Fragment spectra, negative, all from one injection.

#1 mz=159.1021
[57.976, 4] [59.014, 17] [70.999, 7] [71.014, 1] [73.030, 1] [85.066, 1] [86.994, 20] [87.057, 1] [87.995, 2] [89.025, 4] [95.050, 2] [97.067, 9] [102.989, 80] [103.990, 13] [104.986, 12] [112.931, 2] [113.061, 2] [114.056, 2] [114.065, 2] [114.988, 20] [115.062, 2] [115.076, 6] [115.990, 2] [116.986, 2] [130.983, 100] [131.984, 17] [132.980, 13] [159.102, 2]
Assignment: Best ion formula, uncertain: C8H15O3-. Some main peaks are unassigned, so the spectrum may be mixed. The spectrum may be mixed. RT = 407 s Collision energy 40.

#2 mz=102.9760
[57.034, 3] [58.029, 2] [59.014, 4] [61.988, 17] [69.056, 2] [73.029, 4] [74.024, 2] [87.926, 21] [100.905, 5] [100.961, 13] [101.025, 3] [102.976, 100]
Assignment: No confident match or formula. The spectrum may be mixed. RT = 407 s Collision energy 40.

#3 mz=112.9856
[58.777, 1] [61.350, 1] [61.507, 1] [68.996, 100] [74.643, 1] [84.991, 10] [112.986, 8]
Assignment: Precursor loses CO to 84.991, CO2 to 68.996. Composition C2F3O2-; not identified further. May be an in-source fragment. RT = 407 s Collision energy 40.

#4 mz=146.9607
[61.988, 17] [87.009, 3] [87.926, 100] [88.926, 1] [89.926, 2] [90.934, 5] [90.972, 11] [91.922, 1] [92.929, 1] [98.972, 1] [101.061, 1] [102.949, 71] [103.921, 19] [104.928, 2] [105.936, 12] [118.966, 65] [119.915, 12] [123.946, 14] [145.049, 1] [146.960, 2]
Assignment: Reads as inorganic or metal-containing ion. The spectrum may be mixed. RT = 408 s Collision energy 40.

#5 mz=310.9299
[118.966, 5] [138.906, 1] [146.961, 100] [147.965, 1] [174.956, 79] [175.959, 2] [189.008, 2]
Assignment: Reads as inorganic or metal-containing ion. RT = 408 s Collision energy 40.

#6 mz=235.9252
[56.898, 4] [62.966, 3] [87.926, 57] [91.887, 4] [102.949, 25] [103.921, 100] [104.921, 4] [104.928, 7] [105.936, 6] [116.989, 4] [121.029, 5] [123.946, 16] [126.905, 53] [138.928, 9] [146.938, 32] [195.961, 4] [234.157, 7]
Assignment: Reads as inorganic or metal-containing ion. RT = 408 s Collision energy 40.

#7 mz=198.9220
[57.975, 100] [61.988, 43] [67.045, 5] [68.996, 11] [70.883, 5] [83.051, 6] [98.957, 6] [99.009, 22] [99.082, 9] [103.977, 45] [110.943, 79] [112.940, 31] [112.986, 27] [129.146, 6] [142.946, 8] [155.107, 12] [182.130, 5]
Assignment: Reads as inorganic or metal-containing ion. The spectrum may be mixed. RT = 409 s Collision energy 40.

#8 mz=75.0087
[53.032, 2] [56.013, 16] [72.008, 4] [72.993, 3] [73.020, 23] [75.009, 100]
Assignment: Best ion formula, uncertain: C2H3O3-. RT = 409 s Collision energy 40.

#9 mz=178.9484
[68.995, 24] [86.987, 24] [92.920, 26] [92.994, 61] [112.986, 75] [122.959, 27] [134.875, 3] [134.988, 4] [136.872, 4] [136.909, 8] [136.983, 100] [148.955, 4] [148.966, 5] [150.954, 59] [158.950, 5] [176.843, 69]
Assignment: Reads as inorganic or metal-containing ion. The spectrum may be mixed. RT = 410 s Collision energy 40.

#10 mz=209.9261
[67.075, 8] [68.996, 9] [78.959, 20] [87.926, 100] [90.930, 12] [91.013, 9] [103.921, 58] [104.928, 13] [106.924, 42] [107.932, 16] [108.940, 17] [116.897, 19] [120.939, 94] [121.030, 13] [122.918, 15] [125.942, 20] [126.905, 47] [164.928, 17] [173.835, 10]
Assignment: Reads as inorganic or metal-containing ion. RT = 410 s Collision energy 40.

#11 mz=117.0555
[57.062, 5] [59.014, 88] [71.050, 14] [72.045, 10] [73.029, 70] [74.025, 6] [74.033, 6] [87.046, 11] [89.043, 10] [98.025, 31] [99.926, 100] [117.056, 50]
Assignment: Composition C5H9O3-; not identified further. The spectrum may be mixed. RT = 412 s Collision energy 40.

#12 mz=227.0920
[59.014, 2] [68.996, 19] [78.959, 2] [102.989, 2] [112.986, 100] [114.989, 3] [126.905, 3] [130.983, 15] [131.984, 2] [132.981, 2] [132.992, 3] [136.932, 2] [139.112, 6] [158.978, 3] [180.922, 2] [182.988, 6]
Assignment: Best ion formula, uncertain: C11H15O5-. The call may need more than this one scan. Some main peaks are unassigned, so the spectrum may be mixed. The spectrum may be mixed. RT = 413 s Collision energy 40.

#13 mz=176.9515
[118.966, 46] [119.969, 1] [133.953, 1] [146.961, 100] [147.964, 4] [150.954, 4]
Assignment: Reads as inorganic or metal-containing ion. The spectrum may be mixed. RT = 413 s Collision energy 40.

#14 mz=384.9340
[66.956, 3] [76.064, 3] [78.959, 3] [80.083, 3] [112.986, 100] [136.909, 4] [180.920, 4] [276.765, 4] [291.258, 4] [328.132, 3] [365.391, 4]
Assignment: Probably not a sample metabolite as such: salt cluster ion, C6O6F9Na2-. RT = 413 s Collision energy 40.

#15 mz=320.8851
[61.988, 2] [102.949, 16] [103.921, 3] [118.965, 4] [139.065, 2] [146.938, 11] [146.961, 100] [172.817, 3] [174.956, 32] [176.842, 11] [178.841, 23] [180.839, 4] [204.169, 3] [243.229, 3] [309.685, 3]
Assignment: Reads as inorganic or metal-containing ion. RT = 414 s Collision energy 40.

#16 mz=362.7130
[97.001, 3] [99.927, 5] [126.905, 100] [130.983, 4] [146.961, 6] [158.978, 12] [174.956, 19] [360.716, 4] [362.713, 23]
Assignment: Reads as inorganic or metal-containing ion. RT = 414 s Collision energy 40.

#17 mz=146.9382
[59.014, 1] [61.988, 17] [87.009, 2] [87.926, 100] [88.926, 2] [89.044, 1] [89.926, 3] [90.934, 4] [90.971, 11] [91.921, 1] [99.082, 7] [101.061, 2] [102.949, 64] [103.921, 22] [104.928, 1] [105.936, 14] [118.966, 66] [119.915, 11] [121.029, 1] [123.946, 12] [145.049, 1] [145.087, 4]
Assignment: Reads as inorganic or metal-containing ion. RT = 415 s Collision energy 40.

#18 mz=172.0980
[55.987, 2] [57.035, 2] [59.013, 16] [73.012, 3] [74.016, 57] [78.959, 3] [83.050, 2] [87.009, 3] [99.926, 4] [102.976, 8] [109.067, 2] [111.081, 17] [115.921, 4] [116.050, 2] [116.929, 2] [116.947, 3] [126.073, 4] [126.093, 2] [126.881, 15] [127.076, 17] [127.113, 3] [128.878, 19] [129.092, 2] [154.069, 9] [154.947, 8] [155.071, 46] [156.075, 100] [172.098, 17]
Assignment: Precursor loses NH3 to 155.071, CH3NO to 127.076. RT = 415 s Collision energy 40.

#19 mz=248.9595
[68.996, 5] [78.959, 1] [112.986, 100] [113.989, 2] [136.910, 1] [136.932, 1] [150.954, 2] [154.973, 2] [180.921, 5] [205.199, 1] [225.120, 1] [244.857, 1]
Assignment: Reads as inorganic or metal-containing ion. RT = 416 s Collision energy 40.

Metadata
Organism: Caenorhabditis elegans
Fraction: 4-4.5 min
Method: negative mode
Treatment: heat shock
Run details: fractionation: fraction 4-4.5 min
Data set: Heatshock response of C. elegans using IROA (II)
Accession: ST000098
